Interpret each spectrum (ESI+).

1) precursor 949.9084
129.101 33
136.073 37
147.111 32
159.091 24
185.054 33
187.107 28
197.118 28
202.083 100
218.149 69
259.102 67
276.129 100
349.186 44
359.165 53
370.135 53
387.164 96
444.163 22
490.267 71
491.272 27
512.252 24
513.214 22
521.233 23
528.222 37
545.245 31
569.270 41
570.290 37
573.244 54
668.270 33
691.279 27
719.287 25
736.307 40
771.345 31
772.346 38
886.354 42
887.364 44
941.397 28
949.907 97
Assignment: Fragments with one fitting formula: 147.111 C6H15N2O2+. No confident formula. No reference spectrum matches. Eluted at 3.6 min.

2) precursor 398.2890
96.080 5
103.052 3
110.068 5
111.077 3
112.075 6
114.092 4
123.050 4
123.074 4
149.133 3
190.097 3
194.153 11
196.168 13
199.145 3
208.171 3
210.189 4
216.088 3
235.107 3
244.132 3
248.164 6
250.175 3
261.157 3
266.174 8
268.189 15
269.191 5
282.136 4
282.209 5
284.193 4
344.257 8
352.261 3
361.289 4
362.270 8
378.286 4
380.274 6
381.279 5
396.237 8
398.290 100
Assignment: Tentative composition C22H40NO5+. Eluted at 3.9 min.
Peak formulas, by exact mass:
  m/z 96.080 C6H10N+
  m/z 103.052 C8H7+
  m/z 112.075 C6H10NO+
  m/z 114.092 C6H12NO+
  m/z 149.133 C11H17+
  m/z 194.153 C12H20NO+
  m/z 196.168 C12H22NO+
  m/z 199.145 C15H19+
  m/z 208.171 C13H22NO+
  m/z 216.088 C9H14NO5+
  m/z 266.174 C15H24NO3+
  m/z 268.189 C15H26NO3+
  m/z 344.257 C22H34NO2+
  m/z 362.270 C22H36NO3+
  m/z 380.274 C22H38NO4+
  m/z 398.290 precursor

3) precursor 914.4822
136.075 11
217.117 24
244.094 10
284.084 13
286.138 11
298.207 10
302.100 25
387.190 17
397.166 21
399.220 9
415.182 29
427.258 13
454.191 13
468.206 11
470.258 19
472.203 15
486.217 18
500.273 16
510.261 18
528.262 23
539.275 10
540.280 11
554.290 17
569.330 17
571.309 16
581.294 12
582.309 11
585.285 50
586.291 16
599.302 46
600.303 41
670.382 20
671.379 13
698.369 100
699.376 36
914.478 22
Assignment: Tentative composition C40H68N9O15+. Eluted at 3.5 min.
Peak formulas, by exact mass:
  m/z 136.075 C8H10NO+
  m/z 914.478 precursor

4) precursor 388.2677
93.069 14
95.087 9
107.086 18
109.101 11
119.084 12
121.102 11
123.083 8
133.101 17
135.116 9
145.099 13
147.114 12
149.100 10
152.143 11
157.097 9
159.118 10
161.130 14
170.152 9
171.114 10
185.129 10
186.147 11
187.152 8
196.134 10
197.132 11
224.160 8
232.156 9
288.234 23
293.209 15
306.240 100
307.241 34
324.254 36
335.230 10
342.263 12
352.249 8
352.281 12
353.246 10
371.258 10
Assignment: Tentative composition C20H38NO6+. Eluted at 4.3 min.
Peak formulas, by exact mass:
  m/z 93.069 C7H9+
  m/z 95.087 C7H11+
  m/z 107.086 C8H11+
  m/z 109.101 C8H13+
  m/z 119.084 C9H11+
  m/z 121.102 C9H13+
  m/z 133.101 C10H13+
  m/z 135.116 C10H15+
  m/z 145.099 C11H13+
  m/z 152.143 C10H18N+
  m/z 161.130 C12H17+
  m/z 170.152 C10H20NO+
  m/z 186.147 C10H20NO2+
  m/z 196.134 C11H18NO2+
  m/z 197.132 C15H17+
  m/z 232.156 C11H22NO4+
  m/z 288.234 C19H30NO+
  m/z 293.209 C18H29O3+
  m/z 306.240 C19H32NO2+
  m/z 324.254 C19H34NO3+
  m/z 342.263 C19H36NO4+
  m/z 352.249 C20H34NO4+

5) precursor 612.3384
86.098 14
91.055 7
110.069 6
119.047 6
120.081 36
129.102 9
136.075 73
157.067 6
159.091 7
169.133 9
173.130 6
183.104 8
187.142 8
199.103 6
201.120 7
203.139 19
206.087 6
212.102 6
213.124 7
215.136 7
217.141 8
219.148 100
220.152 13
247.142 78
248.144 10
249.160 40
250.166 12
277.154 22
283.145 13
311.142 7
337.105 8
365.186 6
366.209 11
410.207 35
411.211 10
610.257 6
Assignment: [M+H]+ of C32H45N5O7; a weak lead is CC(C)CC(NC(=O)C(Cc1ccccc1)NC(=O)CNC(=O)C(CC(C)C)NC(=O)C(N)Cc1ccc(O)cc1)C(=O)O or something close to it. Eluted at 3.7 min.
Chance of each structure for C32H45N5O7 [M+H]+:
  CC(C)CC(NC(=O)C(Cc1ccccc1)NC(=O)CNC(=O)C(CC(C)C)NC(=O)C(N)Cc1ccc(O)cc1)C(=O)O (0.15)
  CC(C)CC(NC(=O)C(Cc1ccccc1)NC(=O)CNC(=O)C(C)NC(=O)C(N)Cc1ccc(O)cc1)C(=O)OC(C)C (0.03)
  not listed (0.82)
Peak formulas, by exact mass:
  m/z 91.055 C7H7+
  m/z 110.069 C5H8N3+
  m/z 120.081 C8H10N+
  m/z 129.102 C6H13N2O+
  m/z 136.075 C8H10NO+
  m/z 159.091 C10H11N2+
  m/z 169.133 C9H17N2O+
  m/z 173.130 C13H17+
  m/z 199.103 C4H15N4O5+
  m/z 203.139 C9H19N2O3+
  m/z 206.087 C5H12N5O4+
  m/z 212.102 C9H14N3O3+
  m/z 219.148 C13H19N2O+
  m/z 277.154 C15H21N2O3+
  m/z 311.142 C23H19O+
  m/z 365.186 C22H25N2O3+
  m/z 410.207 C23H28N3O4+

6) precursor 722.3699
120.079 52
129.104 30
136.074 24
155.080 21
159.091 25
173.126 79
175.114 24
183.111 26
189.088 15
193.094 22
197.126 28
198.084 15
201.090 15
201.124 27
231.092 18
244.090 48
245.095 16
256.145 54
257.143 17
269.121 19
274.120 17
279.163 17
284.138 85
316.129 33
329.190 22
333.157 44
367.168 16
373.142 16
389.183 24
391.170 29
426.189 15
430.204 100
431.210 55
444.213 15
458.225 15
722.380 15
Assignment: C33H52N7O11+; most likely C33H51N7O11 as [M+H]+. No structure assigned. A better scan would help confirm this. Eluted at 3.6 min.
Peak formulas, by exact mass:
  m/z 120.079 C8H10N+
  m/z 129.104 C6H13N2O+
  m/z 159.091 C10H11N2+
  m/z 183.111 C9H15N2O2+
  m/z 201.124 C9H17N2O3+
  m/z 256.145 C15H18N3O+
  m/z 257.143 C7H21N4O6+
  m/z 279.163 C10H23N4O5+
  m/z 284.138 C16H18N3O2+

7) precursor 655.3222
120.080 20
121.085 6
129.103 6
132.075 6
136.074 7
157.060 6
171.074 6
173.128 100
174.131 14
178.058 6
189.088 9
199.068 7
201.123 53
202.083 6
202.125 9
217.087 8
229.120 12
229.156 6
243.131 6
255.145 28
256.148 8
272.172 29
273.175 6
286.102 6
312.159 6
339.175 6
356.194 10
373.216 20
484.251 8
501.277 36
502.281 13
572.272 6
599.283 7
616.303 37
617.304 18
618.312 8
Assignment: No confident formula. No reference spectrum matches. Eluted at 3.5 min.

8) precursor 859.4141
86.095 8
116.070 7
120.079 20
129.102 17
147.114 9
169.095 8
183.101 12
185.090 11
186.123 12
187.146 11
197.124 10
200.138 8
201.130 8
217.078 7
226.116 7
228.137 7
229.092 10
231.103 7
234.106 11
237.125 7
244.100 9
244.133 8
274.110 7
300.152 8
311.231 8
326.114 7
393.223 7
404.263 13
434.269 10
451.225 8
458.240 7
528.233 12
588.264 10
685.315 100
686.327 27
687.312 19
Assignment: Fragments with one fitting formula: 116.070 C5H10NO2+, 86.095 C5H12N+. No confident formula. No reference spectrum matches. Eluted at 4.2 min.

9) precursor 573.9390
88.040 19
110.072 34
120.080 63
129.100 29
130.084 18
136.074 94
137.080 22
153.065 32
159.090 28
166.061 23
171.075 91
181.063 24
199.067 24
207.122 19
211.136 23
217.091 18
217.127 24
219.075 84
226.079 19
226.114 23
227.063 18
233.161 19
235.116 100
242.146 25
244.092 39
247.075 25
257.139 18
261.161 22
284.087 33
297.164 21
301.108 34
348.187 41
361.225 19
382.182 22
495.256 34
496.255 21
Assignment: Fragments with one fitting formula: 88.040 C3H6NO2+. No confident formula. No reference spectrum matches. Eluted at 3.8 min.

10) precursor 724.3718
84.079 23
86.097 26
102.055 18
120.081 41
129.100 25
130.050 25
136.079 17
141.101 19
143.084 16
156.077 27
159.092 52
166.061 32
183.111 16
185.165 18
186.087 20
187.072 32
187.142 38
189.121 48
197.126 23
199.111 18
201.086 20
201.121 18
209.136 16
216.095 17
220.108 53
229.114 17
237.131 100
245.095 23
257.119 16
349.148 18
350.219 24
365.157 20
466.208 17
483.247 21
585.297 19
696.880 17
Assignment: Fragments with one fitting formula: 102.055 C4H8NO2+, 86.097 C5H12N+, 84.079 C5H10N+. Often a marker: 86.097 (leucine or isoleucine immonium), 84.079 (lysine or pipecolate immonium); isomers are possible. No confident formula. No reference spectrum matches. Eluted at 3.9 min.

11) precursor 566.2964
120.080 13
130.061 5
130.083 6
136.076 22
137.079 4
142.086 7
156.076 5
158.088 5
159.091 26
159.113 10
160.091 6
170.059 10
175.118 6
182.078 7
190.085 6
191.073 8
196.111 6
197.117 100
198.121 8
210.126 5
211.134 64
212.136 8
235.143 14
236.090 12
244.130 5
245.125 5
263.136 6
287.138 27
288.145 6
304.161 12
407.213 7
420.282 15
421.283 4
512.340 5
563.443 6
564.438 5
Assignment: C30H40N5O6+; most likely C30H39N5O6 as [M+H]+. No structure assigned. A better scan would help confirm this. Eluted at 4.0 min.
Chance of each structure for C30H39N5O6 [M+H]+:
  CC(C)C(N)C(=O)NC(Cc1ccc(O)cc1)C(=O)NC(Cc1c[nH]c2ccccc12)C(=O)NC(C(=O)O)C(C)C (in silico) (0.14)
  not listed (0.86)
Peak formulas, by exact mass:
  m/z 120.080 C8H10N+
  m/z 130.061 C4H8N3O2+
  m/z 136.076 C8H10NO+
  m/z 142.086 C7H12NO2+
  m/z 156.076 C6H10N3O2+
  m/z 159.091 C10H11N2+
  m/z 159.113 C7H15N2O2+
  m/z 170.059 C11H8NO+
  m/z 175.118 C6H15N4O2+
  m/z 190.085 C11H12NO2+
  m/z 196.111 C14H14N+
  m/z 197.117 C11H17O3+
  m/z 210.126 C15H16N+
  m/z 235.143 C13H19N2O2+
  m/z 287.138 C16H19N2O3+
  m/z 304.161 C11H22N5O5+

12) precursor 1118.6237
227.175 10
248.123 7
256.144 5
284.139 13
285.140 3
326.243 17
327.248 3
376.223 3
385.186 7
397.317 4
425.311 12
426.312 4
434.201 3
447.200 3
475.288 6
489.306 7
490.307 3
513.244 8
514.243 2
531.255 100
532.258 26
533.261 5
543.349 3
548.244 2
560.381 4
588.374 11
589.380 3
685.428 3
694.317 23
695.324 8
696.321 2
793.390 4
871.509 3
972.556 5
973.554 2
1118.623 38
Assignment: Tentative composition C56H84N11O13+. Much of the strong signal is not assigned to this ion. Eluted at 4.1 min.

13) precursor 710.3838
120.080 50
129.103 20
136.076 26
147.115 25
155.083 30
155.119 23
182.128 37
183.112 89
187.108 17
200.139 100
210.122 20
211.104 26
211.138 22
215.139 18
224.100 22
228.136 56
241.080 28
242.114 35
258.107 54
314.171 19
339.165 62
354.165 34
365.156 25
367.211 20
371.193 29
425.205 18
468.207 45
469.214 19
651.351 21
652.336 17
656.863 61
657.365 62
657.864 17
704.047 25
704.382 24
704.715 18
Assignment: Fragments with one fitting formula: 155.119 C8H15N2O+. Ranked ion formulas (unconfirmed): C33H61NO13P+, score 0.21. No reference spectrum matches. Eluted at 3.9 min.

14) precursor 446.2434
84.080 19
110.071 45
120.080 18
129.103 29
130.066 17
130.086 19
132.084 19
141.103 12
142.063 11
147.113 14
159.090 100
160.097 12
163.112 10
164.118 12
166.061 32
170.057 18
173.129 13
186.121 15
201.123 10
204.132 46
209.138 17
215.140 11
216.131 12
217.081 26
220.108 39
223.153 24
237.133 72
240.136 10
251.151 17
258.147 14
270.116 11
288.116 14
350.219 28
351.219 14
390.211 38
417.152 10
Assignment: Fragments with one fitting formula: 84.080 C5H10N+. Often a marker: 84.080 (lysine or pipecolate immonium); isomers are possible. Ranked ion formulas (unconfirmed): C24H36N3O3S+, score 0.09. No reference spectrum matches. Eluted at 3.6 min.

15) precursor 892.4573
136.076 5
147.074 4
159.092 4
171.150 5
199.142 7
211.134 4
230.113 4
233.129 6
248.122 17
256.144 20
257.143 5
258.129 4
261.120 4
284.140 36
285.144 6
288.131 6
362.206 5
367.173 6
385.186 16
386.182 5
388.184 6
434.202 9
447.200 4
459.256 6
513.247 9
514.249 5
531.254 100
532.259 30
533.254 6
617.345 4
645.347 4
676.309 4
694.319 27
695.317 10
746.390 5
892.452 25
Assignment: Likely CC(C)C(N)C(=O)NC(C(=O)NC(Cc1ccc(O)cc1)C(=O)N1CCCC1C(=O)NC(Cc1c[nH]c2ccccc12)C(=O)NC(C(=O)NC(CCC(N)=O)C(=O)O)C(C)O)C(C)C or a close isomer (C44H61N9O11, [M+H]+). Class: Polypeptides. Eluted at 3.5 min.
Chance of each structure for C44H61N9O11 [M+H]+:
  CC(C)C(N)C(=O)NC(C(=O)NC(Cc1ccc(O)cc1)C(=O)N1CCCC1C(=O)NC(Cc1c[nH]c2ccccc12)C(=O)NC(C(=O)NC(CCC(N)=O)C(=O)O)C(C)O)C(C)C (0.76)
  not listed (0.24)
Peak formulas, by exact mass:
  m/z 136.076 C8H10NO+
  m/z 171.150 C9H19N2O+
  m/z 892.452 precursor

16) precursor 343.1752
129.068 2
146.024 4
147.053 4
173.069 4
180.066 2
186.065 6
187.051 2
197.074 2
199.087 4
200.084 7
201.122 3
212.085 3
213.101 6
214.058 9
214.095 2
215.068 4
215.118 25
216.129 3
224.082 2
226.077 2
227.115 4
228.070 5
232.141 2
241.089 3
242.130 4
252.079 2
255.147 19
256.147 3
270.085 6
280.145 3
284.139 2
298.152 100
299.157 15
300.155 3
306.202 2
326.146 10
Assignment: [M+H]+ of C18H22N4O3; a weak lead is Polonimide C, CC(C)CC1NC(=O)C(CCC(N)=O)n2c1nc1ccccc1c2=O or something close to it. Eluted at 3.9 min.
Chance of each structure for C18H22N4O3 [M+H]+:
  Polonimide C, CC(C)CC1NC(=O)C(CCC(N)=O)n2c1nc1ccccc1c2=O (0.41)
  CCC(C)C1NC(=O)C(CCC(N)=O)n2c1nc1ccccc1c2=O (0.21)
  not listed (0.38)
Peak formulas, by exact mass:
  m/z 147.053 C8H7N2O+
  m/z 186.065 C10H8N3O+
  m/z 213.101 C13H13N2O+
  m/z 214.058 C11H8N3O2+
  m/z 215.118 C13H15N2O+
  m/z 242.130 C14H16N3O+
  m/z 270.085 C14H12N3O3+
  m/z 298.152 C17H20N3O2+
  m/z 326.146 C18H20N3O3+

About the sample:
Species: Mus musculus
MS platform: impact
Health: healthy
Material: caecum tissue
Extract: methanol-water (1:1)
Method: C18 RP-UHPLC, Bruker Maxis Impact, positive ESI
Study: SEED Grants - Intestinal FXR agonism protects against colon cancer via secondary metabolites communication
Tags: SEED Grants, Mouse, GNPS, Metabolomics
